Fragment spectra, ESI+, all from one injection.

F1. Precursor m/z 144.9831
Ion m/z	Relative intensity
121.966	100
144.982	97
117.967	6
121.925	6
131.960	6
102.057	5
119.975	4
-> Likely inorganic or metal-containing ion. Estimated probability 0.80. Elutes at 722 s.

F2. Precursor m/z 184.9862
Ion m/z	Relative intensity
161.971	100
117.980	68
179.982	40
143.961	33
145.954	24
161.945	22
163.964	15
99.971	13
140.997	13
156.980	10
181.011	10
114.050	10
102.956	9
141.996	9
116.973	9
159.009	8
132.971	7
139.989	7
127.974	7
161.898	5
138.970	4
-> Likely inorganic or metal-containing ion. Estimated probability 0.80. Elutes at 726 s.

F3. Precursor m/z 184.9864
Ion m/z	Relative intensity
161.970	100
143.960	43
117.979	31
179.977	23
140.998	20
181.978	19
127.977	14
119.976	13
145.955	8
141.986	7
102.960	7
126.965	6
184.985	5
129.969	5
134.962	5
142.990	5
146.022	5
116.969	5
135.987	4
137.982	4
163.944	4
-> Likely inorganic or metal-containing ion. Estimated probability 0.80. Elutes at 727 s.

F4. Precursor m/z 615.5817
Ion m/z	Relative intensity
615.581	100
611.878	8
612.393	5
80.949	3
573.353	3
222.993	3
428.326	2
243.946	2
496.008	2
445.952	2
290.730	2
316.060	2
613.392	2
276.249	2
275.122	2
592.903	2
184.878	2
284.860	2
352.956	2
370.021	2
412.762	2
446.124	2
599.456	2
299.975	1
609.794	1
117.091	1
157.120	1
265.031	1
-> Ion formula C38H76N2NaO2+; adduct and structure open. Another ion of the same compound would help confirm this. Elutes at 736 s.

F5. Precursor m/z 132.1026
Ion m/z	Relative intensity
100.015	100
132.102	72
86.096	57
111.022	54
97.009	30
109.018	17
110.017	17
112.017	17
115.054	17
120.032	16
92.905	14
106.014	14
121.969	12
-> C6H14NO2+; most likely C6H13NO2 as [M+H]+. No structure assigned. Much of the strong signal is not assigned to this ion. Elutes at 737 s.

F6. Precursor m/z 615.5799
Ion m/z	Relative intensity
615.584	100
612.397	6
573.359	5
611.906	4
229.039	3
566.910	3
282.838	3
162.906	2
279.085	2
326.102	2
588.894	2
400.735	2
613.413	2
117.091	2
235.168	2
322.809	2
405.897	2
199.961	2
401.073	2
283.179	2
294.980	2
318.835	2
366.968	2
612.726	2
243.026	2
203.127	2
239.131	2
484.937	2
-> Ion formula C38H76N2NaO2+; adduct and structure open. Another ion of the same compound would help confirm this. Elutes at 737 s.

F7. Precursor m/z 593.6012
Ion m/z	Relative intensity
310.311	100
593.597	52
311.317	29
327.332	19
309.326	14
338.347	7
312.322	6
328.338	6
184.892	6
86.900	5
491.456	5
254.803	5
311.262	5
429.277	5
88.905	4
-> Formula candidates: C38H77N2O2+, score 0.39. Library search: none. Elutes at 739 s.

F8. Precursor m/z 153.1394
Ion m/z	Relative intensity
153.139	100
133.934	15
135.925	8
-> Ion formula probably C9H17N2+. This scan alone may not settle the call. Elutes at 749 s.

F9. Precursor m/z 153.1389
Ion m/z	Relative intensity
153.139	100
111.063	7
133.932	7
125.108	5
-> Ion formula C9H17N2+; adduct and structure open. Elutes at 751 s.

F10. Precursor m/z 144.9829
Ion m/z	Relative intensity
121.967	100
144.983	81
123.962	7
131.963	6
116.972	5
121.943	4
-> Likely inorganic or metal-containing ion. Estimated probability 0.80. Elutes at 754 s.

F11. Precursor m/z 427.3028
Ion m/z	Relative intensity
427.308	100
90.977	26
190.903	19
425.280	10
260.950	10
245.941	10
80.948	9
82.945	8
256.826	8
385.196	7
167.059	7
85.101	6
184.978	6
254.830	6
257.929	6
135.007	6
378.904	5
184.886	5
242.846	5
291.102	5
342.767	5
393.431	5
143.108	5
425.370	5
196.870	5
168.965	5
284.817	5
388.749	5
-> Formula: undetermined. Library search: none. Elutes at 754 s.

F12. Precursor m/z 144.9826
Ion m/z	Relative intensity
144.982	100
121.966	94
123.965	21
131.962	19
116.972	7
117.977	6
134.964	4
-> Likely inorganic or metal-containing ion. Estimated probability 0.80. Elutes at 755 s.

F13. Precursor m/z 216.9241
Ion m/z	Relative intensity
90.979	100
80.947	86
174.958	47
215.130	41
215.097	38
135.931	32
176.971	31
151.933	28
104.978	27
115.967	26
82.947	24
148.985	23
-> Reads as salt cluster ion (C2O2ClF3Na3+). This scan alone may not settle the call. Estimated probability 0.95. Elutes at 755 s.

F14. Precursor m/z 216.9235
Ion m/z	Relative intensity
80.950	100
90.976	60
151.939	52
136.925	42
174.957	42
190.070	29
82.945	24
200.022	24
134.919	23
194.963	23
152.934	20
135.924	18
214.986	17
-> Reads as salt cluster ion (C2O2ClF3Na3+). This scan alone may not settle the call. Estimated probability 0.95. Elutes at 756 s.

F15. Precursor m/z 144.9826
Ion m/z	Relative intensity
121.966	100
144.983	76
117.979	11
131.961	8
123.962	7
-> Likely inorganic or metal-containing ion. Estimated probability 0.80. Elutes at 757 s.

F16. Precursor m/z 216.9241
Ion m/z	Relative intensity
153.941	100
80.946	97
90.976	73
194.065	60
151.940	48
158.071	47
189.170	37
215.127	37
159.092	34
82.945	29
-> Reads as salt cluster ion (C2O2ClF3Na3+). This scan alone may not settle the call. Estimated probability 0.95. Elutes at 758 s.

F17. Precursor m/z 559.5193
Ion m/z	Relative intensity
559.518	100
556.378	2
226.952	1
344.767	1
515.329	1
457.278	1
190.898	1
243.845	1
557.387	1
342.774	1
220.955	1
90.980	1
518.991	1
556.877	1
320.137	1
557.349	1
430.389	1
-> Ion formula C34H68N2NaO2+; adduct and structure open. Another ion of the same compound would help confirm this. Elutes at 762 s.

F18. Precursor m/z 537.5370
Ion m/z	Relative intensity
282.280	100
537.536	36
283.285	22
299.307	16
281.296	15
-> Tentatively N-[2-(hexadecanoylamino)ethyl]hexadecanamide, CCCCCCCCCCCCCCCC(=O)NCCNC(=O)CCCCCCCCCCCCCCC or a related isomer (C34H68N2O2, [M+H]+). Class: Fatty Acyls. Estimated probability 0.50. Elutes at 762 s.
Ranked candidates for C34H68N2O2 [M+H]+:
- N-[2-(hexadecanoylamino)ethyl]hexadecanamide, CCCCCCCCCCCCCCCC(=O)NCCNC(=O)CCCCCCCCCCCCCCC, p=0.39
- other, p=0.61
Fragment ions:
- 281.296: C18H37N2+
- 282.280: C18H36NO+
- 299.307: C18H39N2O+
- 537.536: C34H69N2O2+ (precursor)

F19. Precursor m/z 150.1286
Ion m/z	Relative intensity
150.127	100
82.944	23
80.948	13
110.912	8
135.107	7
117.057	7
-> Ion formula probably C10H16N+. This scan alone may not settle the call. Elutes at 769 s.

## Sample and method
Source: Mus musculus
Mass spectrometer: Bruker impact HD (Q-TOF)
Run details: time: embryonic day 17.5; material: serum
Study: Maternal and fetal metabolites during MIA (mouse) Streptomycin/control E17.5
